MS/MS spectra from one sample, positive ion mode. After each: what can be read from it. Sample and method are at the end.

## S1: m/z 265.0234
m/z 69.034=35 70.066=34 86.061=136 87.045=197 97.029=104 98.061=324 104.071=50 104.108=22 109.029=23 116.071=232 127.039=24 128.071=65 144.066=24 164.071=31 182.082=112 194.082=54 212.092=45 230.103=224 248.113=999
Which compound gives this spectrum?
Low-mass fragments fit 128.071 C6H10NO2+, 116.071 C5H10NO2+, 98.061 C5H8NO+, 97.029 C5H5O2+, 87.045 C4H7O2+, 86.061 C4H8NO+. Elutes at 41 s.

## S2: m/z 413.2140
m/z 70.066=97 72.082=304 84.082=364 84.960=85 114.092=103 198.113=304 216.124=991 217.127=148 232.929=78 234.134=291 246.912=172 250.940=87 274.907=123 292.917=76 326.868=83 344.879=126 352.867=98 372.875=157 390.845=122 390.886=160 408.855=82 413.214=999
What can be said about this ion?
Formula candidates: C16H33N2O10+ (47% of fragment height). Top candidate: [M+H]+ of C16H32N2O10. Under C16H33N2O10+: assigned ions: 234.134 C10H20NO5+, 216.124 C10H18NO4+, 198.113 C10H16NO3+, 114.092 C6H12NO+, 84.082 C5H10N+, 72.082 C4H10N+, 70.066 C4H8N+. Elutes at 35 s.

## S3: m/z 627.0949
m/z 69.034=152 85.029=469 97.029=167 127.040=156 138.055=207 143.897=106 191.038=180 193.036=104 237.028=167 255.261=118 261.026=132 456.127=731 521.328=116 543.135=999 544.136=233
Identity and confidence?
Low-mass fragments fit 138.055 C7H8NO2+, 127.040 C6H7O3+, 97.029 C5H5O2+, 85.029 C4H5O2+, 69.034 C4H5O+. Elutes at 42 s.

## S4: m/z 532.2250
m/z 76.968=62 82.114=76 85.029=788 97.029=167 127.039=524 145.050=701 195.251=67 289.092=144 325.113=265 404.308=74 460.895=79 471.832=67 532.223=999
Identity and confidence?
Low-mass fragments fit 127.039 C6H7O3+, 97.029 C5H5O2+, 85.029 C4H5O2+. Elutes at 29 s.

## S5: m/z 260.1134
m/z 70.066=310[C4H8N+] 84.082=484[C5H10N+] 86.097=207[C5H12N+] 97.029=123[C5H5O2+] 98.097=85[C6H12N+] 100.076=157[C5H10NO+] 112.076=84[C6H10NO+] 116.071=254[C5H10NO2+] 128.071=408[C6H10NO2+] 129.103=136 130.087=216[C6H12NO2+] 142.087=77[C7H12NO2+] 147.113=213 194.082=66[C10H12NO3+] 196.098=82[C10H14NO3+] 214.108=238[C10H16NO4+] 217.154=59 224.090=78 232.118=151[C10H18NO5+] 242.103=513 243.105=101 260.113=999[C11H18NO6+ (precursor)]
Annotation?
Composition C11H18NO6+; not identified further. Estimated probability 1.00. Elutes at 45 s.
Ranked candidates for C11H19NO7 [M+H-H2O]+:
  O=C(CN1CCCC1C(=O)O)C(O)C(O)C(O)CO 0.33
  N-(1-Deoxy-1-fructosyl)proline, O=C(O)C1CCCN1CC1(O)OC(CO)C(O)C1O 0.08
  not listed 0.59

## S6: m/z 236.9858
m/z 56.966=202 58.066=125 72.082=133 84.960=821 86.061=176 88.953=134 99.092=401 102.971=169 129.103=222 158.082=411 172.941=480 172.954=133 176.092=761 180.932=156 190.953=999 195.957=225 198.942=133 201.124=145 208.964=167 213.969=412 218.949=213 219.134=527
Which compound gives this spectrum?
Unassigned. Elutes at 37 s.

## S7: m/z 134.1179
m/z 58.066=27 60.082=24 70.066=67[C4H8N+] 71.050=180[C4H7O+] 74.025=116 74.061=127[C3H8NO+] 75.045=20 79.055=29 80.050=21 88.040=41 88.077=114[C4H10NO+] 98.061=39 102.092=999[C5H12NO+] 103.095=87 106.065=32 107.050=30 107.061=145 108.044=72 116.071=66 118.087=22 125.072=61 134.118=747[C6H16NO2+ (precursor)]
Best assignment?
Ion C6H16NO2+, likely [M+H]+ of C6H15NO2; structure open. Estimated probability 0.83. Elutes at 45 s.
Ranked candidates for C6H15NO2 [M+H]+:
  2-(propylamino)propane-1,1-diol, CCCNC(C)C(O)O 0.09
  CC(C)NC(C)C(O)O (in silico) 0.05
  not listed 0.86

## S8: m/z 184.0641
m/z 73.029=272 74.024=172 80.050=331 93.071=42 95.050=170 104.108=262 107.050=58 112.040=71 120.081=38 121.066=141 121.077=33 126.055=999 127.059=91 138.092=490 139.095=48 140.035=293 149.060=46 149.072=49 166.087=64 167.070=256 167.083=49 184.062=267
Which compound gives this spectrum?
Best ion formula, uncertain: C5H14NO4S+. The call may need more than this one scan. Some main peaks are unassigned, so the spectrum may be mixed. Elutes at 44 s.

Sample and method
Sample origin: Cyrtopodium glutiniferum
Instrument: Q Exactive Plus
Preparation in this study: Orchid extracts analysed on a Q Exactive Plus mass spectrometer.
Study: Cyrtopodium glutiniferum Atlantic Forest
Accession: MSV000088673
